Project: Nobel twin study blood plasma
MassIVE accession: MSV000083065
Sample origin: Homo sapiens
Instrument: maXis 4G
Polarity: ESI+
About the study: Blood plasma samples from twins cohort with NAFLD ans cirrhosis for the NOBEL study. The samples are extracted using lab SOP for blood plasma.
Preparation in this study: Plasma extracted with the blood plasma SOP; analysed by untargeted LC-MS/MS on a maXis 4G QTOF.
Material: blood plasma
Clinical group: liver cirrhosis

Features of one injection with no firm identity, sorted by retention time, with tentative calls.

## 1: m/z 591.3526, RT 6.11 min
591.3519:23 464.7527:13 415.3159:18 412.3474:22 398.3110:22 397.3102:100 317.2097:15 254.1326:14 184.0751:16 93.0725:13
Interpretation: Tentative composition C33H51O9+. A better scan would help confirm this. Some main peaks are unassigned, so the spectrum may be mixed.

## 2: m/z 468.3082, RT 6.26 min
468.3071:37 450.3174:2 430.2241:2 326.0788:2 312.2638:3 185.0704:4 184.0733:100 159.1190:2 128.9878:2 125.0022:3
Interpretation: Composition C22H47NO7P+; not identified further. Likely class: Glycerophospholipids. A better scan would help confirm this.
Annotated peaks: 468.3071 C22H47NO7P+ precursor; 184.0733 C5H15NO4P+

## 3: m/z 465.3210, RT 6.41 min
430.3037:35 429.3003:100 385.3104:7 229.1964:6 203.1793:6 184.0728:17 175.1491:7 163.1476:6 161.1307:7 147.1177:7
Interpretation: Tentative composition C27H45O6+. Another ion of the same compound would help confirm this.
Annotated peaks: 429.3003 C27H41O4+ (2 H2O lost); 385.3104 C26H41O2+ (CH4O4 lost); 203.1793 C15H23+; 184.0728 C9H12O4+•; 163.1476 C12H19+; 147.1177 C11H15+
